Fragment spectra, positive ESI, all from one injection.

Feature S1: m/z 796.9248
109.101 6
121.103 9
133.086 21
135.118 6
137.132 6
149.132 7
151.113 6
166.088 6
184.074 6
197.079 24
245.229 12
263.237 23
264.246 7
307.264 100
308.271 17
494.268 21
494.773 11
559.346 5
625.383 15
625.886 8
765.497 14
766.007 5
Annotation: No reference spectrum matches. Formula: undetermined. Fragments with one fitting formula: 151.113 C10H15O+, 149.132 C11H17+, 137.132 C10H17+, 109.101 C8H13+. Elutes at 642 s.

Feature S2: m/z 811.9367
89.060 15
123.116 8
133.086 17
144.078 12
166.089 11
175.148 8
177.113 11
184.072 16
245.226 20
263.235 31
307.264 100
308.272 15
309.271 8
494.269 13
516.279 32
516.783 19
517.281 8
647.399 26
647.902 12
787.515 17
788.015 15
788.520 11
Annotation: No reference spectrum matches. Formula: undetermined. Fragments with one fitting formula: 89.060 C4H9O2+. Elutes at 643 s.

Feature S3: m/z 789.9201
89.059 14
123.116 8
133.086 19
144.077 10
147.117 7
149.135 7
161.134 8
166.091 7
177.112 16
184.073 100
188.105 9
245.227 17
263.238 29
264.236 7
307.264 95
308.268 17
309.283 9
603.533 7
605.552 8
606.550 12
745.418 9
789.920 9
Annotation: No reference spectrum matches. Formula: undetermined. Fragments with one fitting formula: 147.117 C11H15+, 89.059 C4H9O2+. Elutes at 644 s.

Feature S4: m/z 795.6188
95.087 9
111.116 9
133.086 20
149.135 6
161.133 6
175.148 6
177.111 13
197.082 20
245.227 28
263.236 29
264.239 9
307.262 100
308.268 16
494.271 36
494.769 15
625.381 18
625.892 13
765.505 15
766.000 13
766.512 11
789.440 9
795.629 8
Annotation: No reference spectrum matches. Formula: undetermined. Fragments with one fitting formula: 161.133 C12H17+, 111.116 C8H15+. Elutes at 653 s.

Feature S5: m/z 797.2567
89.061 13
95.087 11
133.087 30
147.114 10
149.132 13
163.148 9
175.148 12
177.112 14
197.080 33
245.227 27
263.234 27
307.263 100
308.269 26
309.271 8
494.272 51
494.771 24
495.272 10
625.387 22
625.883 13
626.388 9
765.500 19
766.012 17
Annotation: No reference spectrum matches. Formula: undetermined. Fragments with one fitting formula: 163.148 C12H19+, 149.132 C11H17+. Elutes at 654 s.

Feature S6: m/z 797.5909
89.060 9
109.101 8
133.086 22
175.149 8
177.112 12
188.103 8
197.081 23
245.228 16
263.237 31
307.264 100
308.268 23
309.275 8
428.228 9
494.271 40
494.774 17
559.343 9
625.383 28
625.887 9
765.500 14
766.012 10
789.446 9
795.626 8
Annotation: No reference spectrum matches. Formula: undetermined. Fragments with one fitting formula: 109.101 C8H13+, 89.060 C4H9O2+. Elutes at 656 s.

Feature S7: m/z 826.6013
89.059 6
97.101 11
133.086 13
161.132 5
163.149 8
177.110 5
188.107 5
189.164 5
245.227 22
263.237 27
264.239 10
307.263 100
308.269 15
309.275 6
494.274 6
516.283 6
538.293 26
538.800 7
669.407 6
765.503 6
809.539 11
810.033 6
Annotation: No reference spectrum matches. Formula: undetermined. Fragments with one fitting formula: 161.132 C12H17+, 97.101 C7H13+, 89.059 C4H9O2+. Elutes at 656 s.

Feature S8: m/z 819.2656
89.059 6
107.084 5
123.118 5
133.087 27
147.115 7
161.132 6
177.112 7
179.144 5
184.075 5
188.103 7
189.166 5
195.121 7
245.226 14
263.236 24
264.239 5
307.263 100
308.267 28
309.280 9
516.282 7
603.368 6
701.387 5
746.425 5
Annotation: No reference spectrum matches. Formula: undetermined. Fragments with one fitting formula: 161.132 C12H17+, 123.118 C9H15+. Elutes at 659 s.

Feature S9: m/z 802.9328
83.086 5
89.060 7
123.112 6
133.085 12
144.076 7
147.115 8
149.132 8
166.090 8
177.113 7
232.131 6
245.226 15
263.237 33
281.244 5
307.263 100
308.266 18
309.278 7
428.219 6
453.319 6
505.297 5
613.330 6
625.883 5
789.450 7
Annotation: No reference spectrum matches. Formula: undetermined. Fragments with one fitting formula: 149.132 C11H17+, 144.076 C5H10N3O2+, 89.060 C4H9O2+. Elutes at 666 s.

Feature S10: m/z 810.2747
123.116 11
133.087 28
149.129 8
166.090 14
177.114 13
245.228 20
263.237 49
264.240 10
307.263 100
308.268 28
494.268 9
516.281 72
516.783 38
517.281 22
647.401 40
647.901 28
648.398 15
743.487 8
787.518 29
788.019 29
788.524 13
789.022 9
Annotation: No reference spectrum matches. Formula: undetermined. Fragments with one fitting formula: 123.116 C9H15+. Elutes at 667 s.

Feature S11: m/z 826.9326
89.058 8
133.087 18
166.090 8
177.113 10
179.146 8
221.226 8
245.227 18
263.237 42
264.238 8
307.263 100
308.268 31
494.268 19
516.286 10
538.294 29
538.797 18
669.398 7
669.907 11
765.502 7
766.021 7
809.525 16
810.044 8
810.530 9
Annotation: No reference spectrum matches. Formula: undetermined. Elutes at 670 s.

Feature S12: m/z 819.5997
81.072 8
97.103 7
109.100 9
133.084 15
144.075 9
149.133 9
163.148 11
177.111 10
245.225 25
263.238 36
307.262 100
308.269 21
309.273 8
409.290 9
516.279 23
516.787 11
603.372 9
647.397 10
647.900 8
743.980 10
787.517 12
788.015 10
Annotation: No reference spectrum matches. Formula: undetermined. Fragments with one fitting formula: 163.148 C12H19+, 149.133 C11H17+. Elutes at 671 s.

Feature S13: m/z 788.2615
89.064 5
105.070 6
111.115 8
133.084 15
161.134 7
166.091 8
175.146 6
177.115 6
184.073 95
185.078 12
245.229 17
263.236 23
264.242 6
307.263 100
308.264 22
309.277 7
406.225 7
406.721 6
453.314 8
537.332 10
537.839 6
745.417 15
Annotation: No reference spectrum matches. Formula: undetermined. Fragments with one fitting formula: 105.070 C8H9+. Elutes at 672 s.

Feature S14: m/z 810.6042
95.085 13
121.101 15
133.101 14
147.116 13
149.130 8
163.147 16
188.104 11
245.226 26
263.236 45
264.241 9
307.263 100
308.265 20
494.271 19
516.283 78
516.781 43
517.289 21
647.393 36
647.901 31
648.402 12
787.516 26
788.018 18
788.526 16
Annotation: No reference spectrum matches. Formula: undetermined. Fragments with one fitting formula: 163.147 C12H19+, 121.101 C9H13+, 95.085 C7H11+. Elutes at 674 s.

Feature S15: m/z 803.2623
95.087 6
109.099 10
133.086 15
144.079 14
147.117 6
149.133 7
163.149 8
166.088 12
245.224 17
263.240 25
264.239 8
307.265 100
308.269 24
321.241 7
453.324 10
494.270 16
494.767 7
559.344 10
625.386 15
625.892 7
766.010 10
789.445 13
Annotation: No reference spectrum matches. Formula: undetermined. Fragments with one fitting formula: 149.133 C11H17+, 147.117 C11H15+. Elutes at 678 s.

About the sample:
MS platform: maXis
Preparation in this study: Ethanol extraction of food samples; C18 reversed-phase UHPLC on a Bruker maXis Impact, positive-mode LC-MS/MS.
Run type: standard
Method: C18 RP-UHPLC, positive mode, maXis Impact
Material: standard mix
Study: GFOP - Food - Plate15 grain
Keywords: Global FoodOmics, GFOP, food, grain, metabolome, microbiome
